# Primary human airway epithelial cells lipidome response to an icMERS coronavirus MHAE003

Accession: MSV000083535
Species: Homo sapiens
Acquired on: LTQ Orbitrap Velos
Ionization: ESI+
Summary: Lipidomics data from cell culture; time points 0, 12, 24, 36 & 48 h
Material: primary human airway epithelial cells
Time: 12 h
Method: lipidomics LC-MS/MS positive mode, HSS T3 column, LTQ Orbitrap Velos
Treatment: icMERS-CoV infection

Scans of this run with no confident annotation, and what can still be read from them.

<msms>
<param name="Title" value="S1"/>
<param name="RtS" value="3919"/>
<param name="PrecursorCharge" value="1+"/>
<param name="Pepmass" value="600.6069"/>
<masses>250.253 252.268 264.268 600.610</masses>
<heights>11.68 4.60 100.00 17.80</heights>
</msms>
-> A weak lead: Cer 41:1;O2, C41H81NO3, [M+H-2H2O]+. This ion alone may not settle the call.
Annotated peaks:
250.253 C17H32N+
252.268 C17H34N+
264.268 C18H34N+
600.610 C41H78NO+ precursor

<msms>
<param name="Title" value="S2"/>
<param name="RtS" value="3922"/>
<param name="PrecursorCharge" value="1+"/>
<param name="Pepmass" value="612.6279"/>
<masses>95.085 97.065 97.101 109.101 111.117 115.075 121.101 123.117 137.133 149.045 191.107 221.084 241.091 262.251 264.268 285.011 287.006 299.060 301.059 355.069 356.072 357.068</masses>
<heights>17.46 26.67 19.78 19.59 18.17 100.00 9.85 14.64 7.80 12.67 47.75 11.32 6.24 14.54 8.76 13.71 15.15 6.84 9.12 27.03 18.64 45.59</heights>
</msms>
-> Fragments with one fitting formula: 137.133 C10H17+, 123.117 C9H15+, 121.101 C9H13+, 111.117 C8H15+, 109.101 C8H13+, 97.101 C7H13+, 95.085 C7H11+. Formula: undetermined. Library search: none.

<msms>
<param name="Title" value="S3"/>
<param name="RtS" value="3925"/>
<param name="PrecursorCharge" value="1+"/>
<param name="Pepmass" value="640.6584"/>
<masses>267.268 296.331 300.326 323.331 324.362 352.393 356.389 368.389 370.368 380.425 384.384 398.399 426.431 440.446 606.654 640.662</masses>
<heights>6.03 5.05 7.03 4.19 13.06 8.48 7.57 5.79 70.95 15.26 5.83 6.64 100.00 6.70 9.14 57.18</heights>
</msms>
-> Best ion formula, uncertain: C41H86NO3+.
Annotated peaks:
267.268 C18H35O+
296.331 C20H42N+
300.326 C19H42NO+
323.331 C22H43O+
324.362 C22H46N+
352.393 C24H50N+
356.389 C23H50NO+
368.389 C24H50NO+
370.368 C23H48NO2+
380.425 C26H54N+
384.384 C24H50NO2+
398.399 C25H52NO2+
426.431 C27H56NO2+
440.446 C28H58NO2+
640.662 C41H86NO3+ precursor

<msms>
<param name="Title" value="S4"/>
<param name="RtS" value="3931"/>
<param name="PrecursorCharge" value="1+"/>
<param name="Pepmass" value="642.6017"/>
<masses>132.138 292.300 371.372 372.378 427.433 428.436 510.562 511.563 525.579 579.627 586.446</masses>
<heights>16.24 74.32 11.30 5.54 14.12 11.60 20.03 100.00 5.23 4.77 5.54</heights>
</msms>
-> Best ion formula, uncertain: C39H80NO5+.

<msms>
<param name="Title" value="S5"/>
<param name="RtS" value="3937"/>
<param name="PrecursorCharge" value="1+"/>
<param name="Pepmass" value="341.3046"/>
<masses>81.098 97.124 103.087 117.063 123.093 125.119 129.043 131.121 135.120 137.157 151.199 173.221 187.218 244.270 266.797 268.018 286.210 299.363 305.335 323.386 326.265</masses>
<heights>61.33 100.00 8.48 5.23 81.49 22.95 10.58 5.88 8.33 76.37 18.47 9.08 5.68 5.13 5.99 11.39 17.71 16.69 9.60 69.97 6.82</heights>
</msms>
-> Ion formula C21H41O3+; adduct and structure open. A better scan would help confirm this. Some main peaks are unassigned, so the spectrum may be mixed.

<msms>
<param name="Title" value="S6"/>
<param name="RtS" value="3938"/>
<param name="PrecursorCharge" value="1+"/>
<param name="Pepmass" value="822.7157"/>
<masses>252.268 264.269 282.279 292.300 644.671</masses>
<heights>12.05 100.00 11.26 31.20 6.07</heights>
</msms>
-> A weak lead: HexCer 44:1;O2, C50H97NO8, [M+H-H2O]+.
Annotated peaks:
252.268 C17H34N+
264.269 C18H34N+
282.279 C18H36NO+
292.300 C20H38N+
644.671 C44H86NO+ (C6H10O6 lost)

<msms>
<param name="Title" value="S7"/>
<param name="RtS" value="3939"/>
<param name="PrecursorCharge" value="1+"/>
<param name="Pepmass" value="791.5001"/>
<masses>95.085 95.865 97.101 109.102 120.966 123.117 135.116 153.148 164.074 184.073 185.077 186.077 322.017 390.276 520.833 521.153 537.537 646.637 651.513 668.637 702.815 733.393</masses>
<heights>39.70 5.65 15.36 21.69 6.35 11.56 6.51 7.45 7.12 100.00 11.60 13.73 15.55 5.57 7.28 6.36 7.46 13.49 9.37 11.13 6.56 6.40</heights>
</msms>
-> Fragments with one fitting formula: 123.117 C9H15+, 109.102 C8H13+, 97.101 C7H13+, 95.085 C7H11+. Formula: undetermined. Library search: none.

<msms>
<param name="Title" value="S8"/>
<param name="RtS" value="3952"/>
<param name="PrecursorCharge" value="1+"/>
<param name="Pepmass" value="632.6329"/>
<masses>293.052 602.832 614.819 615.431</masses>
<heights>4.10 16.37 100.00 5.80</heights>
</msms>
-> Ion formula C42H82NO2+; adduct and structure open. A better scan would help confirm this. Some main peaks are unassigned, so the spectrum may be mixed.

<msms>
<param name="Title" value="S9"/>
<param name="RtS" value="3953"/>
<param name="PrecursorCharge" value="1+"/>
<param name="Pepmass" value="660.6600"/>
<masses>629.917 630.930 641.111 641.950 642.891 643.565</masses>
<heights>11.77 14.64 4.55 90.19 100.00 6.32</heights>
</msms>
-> Likely inorganic or metal-containing ion.

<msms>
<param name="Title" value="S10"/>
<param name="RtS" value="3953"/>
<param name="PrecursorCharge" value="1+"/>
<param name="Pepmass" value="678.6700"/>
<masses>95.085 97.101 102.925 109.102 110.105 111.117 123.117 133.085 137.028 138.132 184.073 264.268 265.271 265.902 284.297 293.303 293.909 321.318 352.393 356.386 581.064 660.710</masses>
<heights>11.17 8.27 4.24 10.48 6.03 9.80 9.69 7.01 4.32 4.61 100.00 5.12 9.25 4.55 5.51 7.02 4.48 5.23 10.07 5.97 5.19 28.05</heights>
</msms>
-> Fragments with one fitting formula: 123.117 C9H15+, 111.117 C8H15+, 109.102 C8H13+, 97.101 C7H13+, 95.085 C7H11+. Formula: undetermined. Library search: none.

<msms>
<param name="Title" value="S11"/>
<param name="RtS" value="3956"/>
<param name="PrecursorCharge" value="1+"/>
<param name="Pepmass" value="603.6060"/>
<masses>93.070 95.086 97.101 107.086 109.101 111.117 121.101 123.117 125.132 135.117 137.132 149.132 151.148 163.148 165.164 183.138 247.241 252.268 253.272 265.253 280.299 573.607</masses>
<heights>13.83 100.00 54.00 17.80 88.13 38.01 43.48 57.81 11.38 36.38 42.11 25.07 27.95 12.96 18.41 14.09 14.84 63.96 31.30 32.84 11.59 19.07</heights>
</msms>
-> Fragments with one fitting formula: 165.164 C12H21+, 163.148 C12H19+, 151.148 C11H19+, 149.132 C11H17+, 137.132 C10H17+, 135.117 C10H15+, 125.132 C9H17+, 123.117 C9H15+, 121.101 C9H13+, 111.117 C8H15+, 109.101 C8H13+, 107.086 C8H11+, 97.101 C7H13+, 95.086 C7H11+, 93.070 C7H9+. Formula: undetermined. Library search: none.

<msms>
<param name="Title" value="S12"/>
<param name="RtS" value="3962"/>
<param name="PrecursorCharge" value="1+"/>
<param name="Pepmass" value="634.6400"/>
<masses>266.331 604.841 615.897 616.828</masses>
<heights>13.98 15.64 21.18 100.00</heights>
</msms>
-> Best ion formula, uncertain: C42H82NO2+. What was isolated is the M+2 isotope of that ion.

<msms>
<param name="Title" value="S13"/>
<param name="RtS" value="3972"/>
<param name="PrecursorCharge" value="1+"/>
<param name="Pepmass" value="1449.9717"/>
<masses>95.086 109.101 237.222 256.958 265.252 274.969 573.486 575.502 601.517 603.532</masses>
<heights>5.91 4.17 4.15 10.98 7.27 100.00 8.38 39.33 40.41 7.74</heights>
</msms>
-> Best ion formula, uncertain: C79H144NaO17P2+.
Annotated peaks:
95.086 C7H11+
109.101 C8H13+
237.222 C16H29O+
256.958 C3H8NaO8P2+
265.252 C18H33O+
274.969 C3H10NaO9P2+

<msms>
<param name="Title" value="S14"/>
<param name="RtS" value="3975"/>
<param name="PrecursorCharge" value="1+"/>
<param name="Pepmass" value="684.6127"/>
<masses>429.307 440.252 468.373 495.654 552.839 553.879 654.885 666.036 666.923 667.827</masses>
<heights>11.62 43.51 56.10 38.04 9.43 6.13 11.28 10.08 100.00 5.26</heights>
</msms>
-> Ion formula C41H82NO6+; adduct and structure open. A better scan would help confirm this. Some main peaks are unassigned, so the spectrum may be mixed.

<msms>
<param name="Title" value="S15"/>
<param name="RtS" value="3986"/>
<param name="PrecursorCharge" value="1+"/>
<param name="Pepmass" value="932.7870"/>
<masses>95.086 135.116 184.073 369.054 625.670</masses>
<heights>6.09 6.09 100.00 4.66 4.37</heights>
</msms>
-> Fragments with one fitting formula: 135.116 C10H15+, 95.086 C7H11+. Formula: undetermined. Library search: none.

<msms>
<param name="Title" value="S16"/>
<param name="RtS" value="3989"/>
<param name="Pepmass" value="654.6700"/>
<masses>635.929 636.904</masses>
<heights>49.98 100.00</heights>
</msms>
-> Likely inorganic or metal-containing ion.

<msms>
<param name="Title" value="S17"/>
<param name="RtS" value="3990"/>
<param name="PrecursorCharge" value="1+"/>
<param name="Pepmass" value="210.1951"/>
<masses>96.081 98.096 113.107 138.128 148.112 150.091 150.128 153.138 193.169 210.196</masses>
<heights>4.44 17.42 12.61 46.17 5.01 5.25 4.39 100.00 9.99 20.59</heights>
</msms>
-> C12H24N3+; most likely C12H23N3 as [M+H]+. No structure assigned.
Annotated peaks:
96.081 C6H10N+ (C6H14N2 lost)
98.096 C6H12N+ (C6H12N2 lost)
113.107 C6H13N2+ (C6H11N lost)
138.128 C9H16N+ (C3H8N2 lost)
150.128 C10H16N+ (C2H8N2 lost)
153.138 C9H17N2+ (C3H7N lost)
193.169 C12H21N2+ (NH3 lost)
210.196 C12H24N3+ precursor

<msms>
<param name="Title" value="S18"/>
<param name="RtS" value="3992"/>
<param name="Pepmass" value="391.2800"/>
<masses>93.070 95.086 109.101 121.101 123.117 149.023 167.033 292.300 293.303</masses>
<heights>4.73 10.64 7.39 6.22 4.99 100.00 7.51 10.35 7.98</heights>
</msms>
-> Fragments with one fitting formula: 121.101 C9H13+, 109.101 C8H13+, 95.086 C7H11+. Formula: undetermined. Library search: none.

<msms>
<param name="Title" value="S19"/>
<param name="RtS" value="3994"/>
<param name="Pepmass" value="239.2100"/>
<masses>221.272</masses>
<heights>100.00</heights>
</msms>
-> Ion formula C14H27N2O+; adduct and structure open. A better scan would help confirm this. Some main peaks are unassigned, so the spectrum may be mixed.

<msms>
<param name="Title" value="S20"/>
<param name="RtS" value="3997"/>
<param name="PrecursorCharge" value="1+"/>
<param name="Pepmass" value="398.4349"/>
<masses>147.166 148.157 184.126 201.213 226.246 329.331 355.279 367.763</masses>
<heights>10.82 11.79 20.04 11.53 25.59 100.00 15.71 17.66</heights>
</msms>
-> Ion formula C26H56NO+; adduct and structure open. A better scan would help confirm this. Some main peaks are unassigned, so the spectrum may be mixed.

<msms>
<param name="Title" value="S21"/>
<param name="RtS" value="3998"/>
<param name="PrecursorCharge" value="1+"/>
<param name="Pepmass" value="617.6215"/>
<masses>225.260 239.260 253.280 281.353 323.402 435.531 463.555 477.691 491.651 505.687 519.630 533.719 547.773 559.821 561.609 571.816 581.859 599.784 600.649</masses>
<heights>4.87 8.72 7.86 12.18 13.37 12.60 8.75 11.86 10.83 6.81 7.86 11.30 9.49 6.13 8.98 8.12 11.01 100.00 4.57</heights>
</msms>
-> Likely inorganic or metal-containing ion.

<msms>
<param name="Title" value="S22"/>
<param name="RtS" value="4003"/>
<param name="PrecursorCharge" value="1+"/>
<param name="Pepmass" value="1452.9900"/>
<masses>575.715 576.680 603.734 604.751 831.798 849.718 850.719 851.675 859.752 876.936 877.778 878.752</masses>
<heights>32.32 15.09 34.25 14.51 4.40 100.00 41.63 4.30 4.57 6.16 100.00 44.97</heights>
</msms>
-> Best ion formula, uncertain: C79H146NaO17P2+. What was isolated is the M+1 isotope of that ion.
